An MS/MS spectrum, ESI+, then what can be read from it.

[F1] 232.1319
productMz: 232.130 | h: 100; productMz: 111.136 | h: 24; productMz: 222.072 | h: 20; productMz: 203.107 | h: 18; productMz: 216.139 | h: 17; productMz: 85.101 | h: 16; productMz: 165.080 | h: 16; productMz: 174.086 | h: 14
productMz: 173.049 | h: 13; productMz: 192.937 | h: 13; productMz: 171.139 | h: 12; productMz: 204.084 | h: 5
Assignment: By mass alone: 85.101 C6H13+. Elutes at 252 s.

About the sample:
Source given for the study: Homo sapiens
Instrument: maXis
Material: personal beauty product
Method: UPLC-Q-TOF maXis positive mode
Dataset: Personal Beauty products used during T0 and T7-T9
Repository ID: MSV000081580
